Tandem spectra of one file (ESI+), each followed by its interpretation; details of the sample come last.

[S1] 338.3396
338.3396 100 C22H44NO+ (precursor)
97.1005 35 C7H13+
83.0851 34 C6H11+
95.0849 20 C7H11+
109.1004 16 C8H13+
321.3135 15 C22H41O+ loss of NH3
121.1003 14 C9H13+
303.3031 14 C22H39+ loss of H2O + NH3
149.1314 14 C11H17+
81.0696 13 C6H9+
Likely formula C22H43NO ([M+H]+, ion C22H44NO+). Class: Fatty Acyls. Estimated probability 0.95. Observed at 385 s.

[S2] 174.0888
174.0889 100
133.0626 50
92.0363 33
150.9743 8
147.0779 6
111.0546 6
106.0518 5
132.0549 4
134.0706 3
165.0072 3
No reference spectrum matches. No confident formula. Mass differences fit HCN to 147.0779. Small ions: 134.0706 C7H8N3+, 132.0549 C7H6N3+. Observed at 386 s.

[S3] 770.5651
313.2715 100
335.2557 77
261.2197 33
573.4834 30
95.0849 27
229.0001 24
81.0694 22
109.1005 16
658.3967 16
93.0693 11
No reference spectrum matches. No confident formula. Small ions: 109.1005 C8H13+, 95.0849 C7H11+, 93.0693 C7H9+, 81.0694 C6H9+. Observed at 387 s.

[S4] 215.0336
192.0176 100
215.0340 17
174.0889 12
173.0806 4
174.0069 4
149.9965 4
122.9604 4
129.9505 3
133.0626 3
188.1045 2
Likely iron adduct ion: FeC6H13N3O2+. Estimated probability 0.63. Observed at 388 s.

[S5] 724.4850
595.4679 100
93.0693 25 C7H9+
95.0848 20 C7H11+
81.0694 17 C6H9+
121.1003 17 C9H13+
79.0538 15 C6H7+
107.0848 13 C8H11+
135.1158 11 C10H15+
109.1004 9 C8H13+
119.0847 8 C9H11+
Ion formula probably C40H71NO8P+. Estimated probability 0.86. Observed at 389 s.

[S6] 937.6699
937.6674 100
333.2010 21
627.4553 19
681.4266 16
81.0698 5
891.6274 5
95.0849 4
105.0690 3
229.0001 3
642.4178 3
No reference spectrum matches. No confident formula. Mass differences fit C2H6O to 891.6274. Small ions: 105.0690 C8H9+, 95.0849 C7H11+, 81.0698 C6H9+. Observed at 389 s.

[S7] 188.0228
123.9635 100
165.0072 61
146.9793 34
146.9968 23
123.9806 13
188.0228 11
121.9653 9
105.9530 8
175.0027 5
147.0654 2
Likely iron adduct ion: FeC5H12N2O2+. Estimated probability 0.81. Observed at 390 s.

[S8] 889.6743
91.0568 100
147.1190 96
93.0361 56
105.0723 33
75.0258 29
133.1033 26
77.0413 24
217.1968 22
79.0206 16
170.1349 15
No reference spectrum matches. No confident formula. Observed at 391 s.

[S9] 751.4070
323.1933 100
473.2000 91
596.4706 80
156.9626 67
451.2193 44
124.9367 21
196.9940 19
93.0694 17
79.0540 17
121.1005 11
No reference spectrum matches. No confident formula. Small ions: 121.1005 C9H13+, 93.0694 C7H9+, 79.0540 C6H7+. Observed at 391 s.

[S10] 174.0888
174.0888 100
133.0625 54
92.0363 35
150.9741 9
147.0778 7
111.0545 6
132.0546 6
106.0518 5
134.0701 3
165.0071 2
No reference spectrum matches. No confident formula. Mass differences fit HCN to 147.0778. Small ions: 134.0701 C7H8N3+, 132.0546 C7H6N3+. Observed at 392 s.

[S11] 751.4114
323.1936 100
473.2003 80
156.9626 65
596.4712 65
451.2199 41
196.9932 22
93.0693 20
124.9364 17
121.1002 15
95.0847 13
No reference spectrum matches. No confident formula. Small ions: 121.1002 C9H13+, 95.0847 C7H11+, 93.0693 C7H9+. Observed at 393 s.

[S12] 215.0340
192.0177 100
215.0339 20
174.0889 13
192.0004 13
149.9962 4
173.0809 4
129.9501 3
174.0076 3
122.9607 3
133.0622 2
Likely iron adduct ion: FeC6H13N3O2+. Estimated probability 0.63. Observed at 394 s.

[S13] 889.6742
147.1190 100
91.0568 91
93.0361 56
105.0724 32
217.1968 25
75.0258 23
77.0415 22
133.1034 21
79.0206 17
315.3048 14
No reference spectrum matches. No confident formula. Observed at 394 s.

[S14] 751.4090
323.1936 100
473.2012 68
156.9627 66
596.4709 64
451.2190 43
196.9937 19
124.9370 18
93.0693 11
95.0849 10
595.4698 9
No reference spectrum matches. No confident formula. Small ions: 95.0849 C7H11+, 93.0693 C7H9+. Observed at 394 s.

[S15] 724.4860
595.4681 100
93.0693 22 C7H9+
81.0695 18 C6H9+
95.0849 18 C7H11+
121.1004 17 C9H13+
79.0539 15 C6H7+
107.0848 14 C8H11+
135.1158 11 C10H15+
109.1004 9 C8H13+
91.0536 7 C7H7+
Ion formula probably C40H71NO8P+. Estimated probability 0.86. Observed at 394 s.

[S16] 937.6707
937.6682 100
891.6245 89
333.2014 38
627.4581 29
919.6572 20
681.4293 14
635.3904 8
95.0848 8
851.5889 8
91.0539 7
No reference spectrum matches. No confident formula. Mass differences fit H2O to 919.6572. Small ions: 95.0848 C7H11+, 91.0539 C7H7+. Observed at 395 s.

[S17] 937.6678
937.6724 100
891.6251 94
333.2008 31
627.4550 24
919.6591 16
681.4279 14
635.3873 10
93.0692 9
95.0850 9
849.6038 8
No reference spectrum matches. No confident formula. Mass differences fit H2O to 919.6591, C2H6O to 891.6251. Small ions: 95.0850 C7H11+, 93.0692 C7H9+. Observed at 395 s.

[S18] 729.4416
617.4498 100
134.9808 80 CH5NaO4P+
729.4410 29 C40H67NaO8P+ (precursor)
595.4669 15
93.0692 14 C7H9+
95.0848 10 C7H11+
79.0539 9 C6H7+
121.1002 9 C9H13+
81.0695 8 C6H9+
451.2160 6
[M+Na]+ of C40H67O8P; probably CCC=CCC=CCC=CCCCCCCCC(=O)OCC(COP(=O)(O)OC)OC(=O)CCCCCCCC=CCC=CCC=CCC or a near isomer. Class: Glycerophospholipids. This scan alone may not settle the call. Estimated probability 0.87. Observed at 396 s.
Candidates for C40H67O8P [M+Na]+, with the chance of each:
  CCC=CCC=CCC=CCCCCCCCC(=O)OCC(COP(=O)(O)OC)OC(=O)CCCCCCCC=CCC=CCC=CCC: 42%
  CCC=CCC=CCC=CCC=CCCCCCCC(=O)OC(COC(=O)CCCCCCCC=CCC=CCCC)COP(=O)(O)OC: 6%
  other: 52%

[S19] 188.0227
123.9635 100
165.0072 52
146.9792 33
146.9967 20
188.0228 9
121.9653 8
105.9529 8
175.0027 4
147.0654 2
Likely iron adduct ion: FeC5H12N2O2+. Estimated probability 0.81. Observed at 396 s.

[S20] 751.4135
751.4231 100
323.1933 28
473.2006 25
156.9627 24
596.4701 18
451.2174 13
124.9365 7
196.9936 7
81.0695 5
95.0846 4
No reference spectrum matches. No confident formula. Small ions: 95.0846 C7H11+, 81.0695 C6H9+. Observed at 396 s.

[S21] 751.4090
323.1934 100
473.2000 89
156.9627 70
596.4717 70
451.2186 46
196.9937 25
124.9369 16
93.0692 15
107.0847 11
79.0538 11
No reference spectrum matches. No confident formula. Small ions: 107.0847 C8H11+, 93.0692 C7H9+, 79.0538 C6H7+. Observed at 397 s.

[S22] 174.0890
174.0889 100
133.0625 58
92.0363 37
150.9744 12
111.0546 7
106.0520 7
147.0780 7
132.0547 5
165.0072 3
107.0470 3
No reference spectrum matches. No confident formula. Mass differences fit HCN to 147.0780. Small ions: 132.0547 C7H6N3+. Observed at 397 s.

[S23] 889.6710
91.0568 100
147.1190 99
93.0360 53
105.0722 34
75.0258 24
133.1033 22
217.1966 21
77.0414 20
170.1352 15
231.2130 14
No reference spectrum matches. No confident formula. Observed at 399 s.

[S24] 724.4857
595.4683 100
93.0693 24 C7H9+
95.0849 18 C7H11+
81.0696 18 C6H9+
79.0539 18 C6H7+
121.1003 17 C9H13+
107.0848 15 C8H11+
135.1161 11 C10H15+
119.0850 9 C9H11+
109.1003 8 C8H13+
Ion formula probably C40H71NO8P+. Estimated probability 0.86. Observed at 400 s.

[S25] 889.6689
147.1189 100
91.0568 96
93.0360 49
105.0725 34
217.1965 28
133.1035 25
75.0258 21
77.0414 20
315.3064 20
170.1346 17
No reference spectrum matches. No confident formula. Observed at 401 s.

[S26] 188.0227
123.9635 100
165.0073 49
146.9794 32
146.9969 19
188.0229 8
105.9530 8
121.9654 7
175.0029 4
Likely iron adduct ion: FeC5H12N2O2+. Estimated probability 0.81. Observed at 402 s.

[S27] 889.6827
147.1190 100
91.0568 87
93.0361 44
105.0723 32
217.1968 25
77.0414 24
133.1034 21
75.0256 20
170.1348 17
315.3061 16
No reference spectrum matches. No confident formula. Observed at 402 s.

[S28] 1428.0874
262.2513 100 C18H32N+
516.4739 20 C34H62NO2+
534.4834 18
696.5385 16
250.2510 7 C17H32N+
280.2621 6 C18H34NO+
272.2567 5 C16H34NO2+
245.2252 4 C18H29+
518.4897 4
94.0646 4
A weak lead: HexCer 34:2;O3, C40H75NO9, [2M+H]+. Another ion of the same compound would help confirm this. Estimated probability 0.58. Observed at 404 s.

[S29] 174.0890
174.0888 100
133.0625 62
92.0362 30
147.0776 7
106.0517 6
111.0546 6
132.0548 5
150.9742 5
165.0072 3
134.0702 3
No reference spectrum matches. No confident formula. Mass differences fit HCN to 147.0776. Small ions: 132.0548 C7H6N3+. Observed at 404 s.

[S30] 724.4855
595.4681 100
93.0693 26 C7H9+
95.0849 20 C7H11+
81.0695 20 C6H9+
121.1004 19 C9H13+
79.0539 17 C6H7+
107.0849 14 C8H11+
135.1159 12 C10H15+
119.0848 11 C9H11+
109.1004 10 C8H13+
Ion formula probably C40H71NO8P+. Estimated probability 0.86. Observed at 406 s.

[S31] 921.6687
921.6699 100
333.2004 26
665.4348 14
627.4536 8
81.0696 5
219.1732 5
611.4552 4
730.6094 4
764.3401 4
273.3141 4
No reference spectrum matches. No confident formula. Small ions: 81.0696 C6H9+. Observed at 406 s.

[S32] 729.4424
617.4497 100
134.9807 77 CH5NaO4P+
729.4422 23 C40H67NaO8P+ (precursor)
595.4680 16
93.0692 12 C7H9+
81.0695 8 C6H9+
79.0538 8 C6H7+
95.0848 8 C7H11+
121.1000 7 C9H13+
451.2195 7
[M+Na]+ of C40H67O8P; probably CCC=CCC=CCC=CCCCCCCCC(=O)OCC(COP(=O)(O)OC)OC(=O)CCCCCCCC=CCC=CCC=CCC or a near isomer. This scan alone may not settle the call. Estimated probability 0.78. Observed at 407 s.
Candidates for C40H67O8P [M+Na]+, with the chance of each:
  CCC=CCC=CCC=CCCCCCCCC(=O)OCC(COP(=O)(O)OC)OC(=O)CCCCCCCC=CCC=CCC=CCC: 37%
  CCC=CCC=CCC=CCC=CCCCCCCC(=O)OC(COC(=O)CCCCCCCC=CCC=CCCC)COP(=O)(O)OC: 5%
  other: 58%

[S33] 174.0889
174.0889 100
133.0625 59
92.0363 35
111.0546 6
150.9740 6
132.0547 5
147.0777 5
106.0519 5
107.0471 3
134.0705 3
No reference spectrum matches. No confident formula. Small ions: 132.0547 C7H6N3+. Observed at 409 s.

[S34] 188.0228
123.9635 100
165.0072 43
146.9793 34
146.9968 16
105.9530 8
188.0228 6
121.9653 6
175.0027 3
Likely iron adduct ion: FeC5H12N2O2+. Estimated probability 0.81. Observed at 409 s.

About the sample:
Species: Cucumis melo
Acquired on: Q Exactive
Treatment: TasA
Material: seed radicle
Project: Bacterized roots 3 (missing samples)
